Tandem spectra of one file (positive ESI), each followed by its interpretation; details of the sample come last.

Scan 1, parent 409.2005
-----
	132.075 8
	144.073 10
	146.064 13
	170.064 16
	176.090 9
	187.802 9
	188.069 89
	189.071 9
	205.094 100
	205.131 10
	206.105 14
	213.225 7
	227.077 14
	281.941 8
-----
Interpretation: Formula: undetermined. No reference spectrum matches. Retention time: 0.9 min.

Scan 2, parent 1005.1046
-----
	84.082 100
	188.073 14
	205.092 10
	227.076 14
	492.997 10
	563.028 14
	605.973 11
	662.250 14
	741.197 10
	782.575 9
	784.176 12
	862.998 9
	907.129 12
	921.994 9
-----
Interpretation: Precursor loses H3PO4 to 907.129. By mass alone: 84.082 C5H10N+. Often a marker: 84.082 (lysine or pipecolate immonium); isomers are possible. Formula: undetermined. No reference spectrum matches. Retention time: 1.2 min.

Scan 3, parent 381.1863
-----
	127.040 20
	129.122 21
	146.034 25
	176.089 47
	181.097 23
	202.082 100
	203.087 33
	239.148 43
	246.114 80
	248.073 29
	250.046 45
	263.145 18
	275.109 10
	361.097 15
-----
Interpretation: Tentative formulas, best first: C19H29N2O4S+ 0.14. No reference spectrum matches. Retention time: 2.0 min.

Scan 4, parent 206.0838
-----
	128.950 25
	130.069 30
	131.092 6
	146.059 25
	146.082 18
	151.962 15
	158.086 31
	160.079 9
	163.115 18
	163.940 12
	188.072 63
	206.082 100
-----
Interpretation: C11H12NO3+; most likely C11H11NO3 as [M+H]+. No structure assigned. Retention time: 2.7 min.

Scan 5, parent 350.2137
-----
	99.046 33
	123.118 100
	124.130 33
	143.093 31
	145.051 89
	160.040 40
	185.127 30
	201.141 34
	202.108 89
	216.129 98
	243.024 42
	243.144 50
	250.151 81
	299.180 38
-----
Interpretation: By mass alone: 123.118 C9H15+, 99.046 C5H7O2+. Formula: undetermined. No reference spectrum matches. Retention time: 2.7 min.

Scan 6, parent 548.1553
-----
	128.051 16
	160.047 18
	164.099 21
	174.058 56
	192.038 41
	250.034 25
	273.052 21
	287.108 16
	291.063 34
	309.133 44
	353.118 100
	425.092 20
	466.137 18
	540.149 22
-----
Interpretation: By mass alone: 128.051 C9H6N+. Formula: undetermined. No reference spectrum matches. Retention time: 3.2 min.

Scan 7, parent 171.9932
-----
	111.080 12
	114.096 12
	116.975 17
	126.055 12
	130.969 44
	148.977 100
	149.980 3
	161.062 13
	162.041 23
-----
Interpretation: Likely inorganic or metal-containing ion. This scan alone may not settle the call. Estimated probability 0.77. Retention time: 3.3 min.

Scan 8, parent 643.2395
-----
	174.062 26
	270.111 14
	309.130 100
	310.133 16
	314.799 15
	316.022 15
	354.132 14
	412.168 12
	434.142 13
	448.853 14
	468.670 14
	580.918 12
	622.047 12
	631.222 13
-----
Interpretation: Formula: undetermined. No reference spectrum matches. Retention time: 4.6 min.

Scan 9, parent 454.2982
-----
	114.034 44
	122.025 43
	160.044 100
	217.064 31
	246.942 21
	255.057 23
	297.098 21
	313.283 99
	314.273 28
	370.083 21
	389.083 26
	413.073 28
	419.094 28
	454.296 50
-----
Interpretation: Best ion formula, uncertain: C21H45NO7P+. This scan alone may not settle the call. Retention time: 5.8 min.

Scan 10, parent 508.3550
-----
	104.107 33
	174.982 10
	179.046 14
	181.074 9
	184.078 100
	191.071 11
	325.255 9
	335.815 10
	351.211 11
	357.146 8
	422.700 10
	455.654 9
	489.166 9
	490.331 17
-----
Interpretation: Tentative formulas, best first: C29H51NO4P+ 0.53. The first would be C29H50NO4P as [M+H]+. Assuming C29H51NO4P+: peaks explained: 351.211 C20H32O3P+, 325.255 C23H33O+, 184.078 C12H10NO+, 179.046 C6H12O4P+, 104.107 C5H14NO+. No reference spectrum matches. Retention time: 5.9 min.

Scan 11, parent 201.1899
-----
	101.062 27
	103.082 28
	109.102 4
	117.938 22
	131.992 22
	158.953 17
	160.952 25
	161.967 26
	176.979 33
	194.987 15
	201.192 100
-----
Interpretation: Formula: undetermined. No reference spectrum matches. Retention time: 6.1 min.

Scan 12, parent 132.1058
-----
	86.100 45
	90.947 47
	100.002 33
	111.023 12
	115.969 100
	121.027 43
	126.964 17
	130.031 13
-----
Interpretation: Precursor loses CH2O2 to 86.100. Formula: undetermined. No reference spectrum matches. Retention time: 7.3 min.

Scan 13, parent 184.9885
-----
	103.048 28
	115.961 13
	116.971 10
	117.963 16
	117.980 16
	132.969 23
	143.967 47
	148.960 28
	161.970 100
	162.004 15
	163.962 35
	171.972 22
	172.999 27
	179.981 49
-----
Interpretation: Likely inorganic or metal-containing ion. This scan alone may not settle the call. Estimated probability 0.77. Retention time: 7.7 min.

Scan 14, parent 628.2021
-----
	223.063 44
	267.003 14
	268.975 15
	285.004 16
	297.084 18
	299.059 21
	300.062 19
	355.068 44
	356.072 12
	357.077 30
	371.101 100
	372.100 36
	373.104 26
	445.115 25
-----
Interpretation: Tentative formulas, best first: C29H35NNaO13+ 0.09. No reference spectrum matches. Retention time: 7.9 min.

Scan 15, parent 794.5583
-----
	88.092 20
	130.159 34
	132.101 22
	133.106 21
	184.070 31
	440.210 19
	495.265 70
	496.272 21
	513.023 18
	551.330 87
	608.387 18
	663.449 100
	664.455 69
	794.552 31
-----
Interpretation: By mass alone: 130.159 C8H20N+. Formula: undetermined. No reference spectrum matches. Retention time: 9.6 min.

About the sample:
Sample origin: Homo sapiens
Acquired on: maXis
Preparation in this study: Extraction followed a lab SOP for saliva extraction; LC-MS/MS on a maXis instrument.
Study design: Cultures of human cells and their media were analysed by LC-MS on a maXis instrument.
Method: maXis
Material: cell culture
Title: Human cell cultures
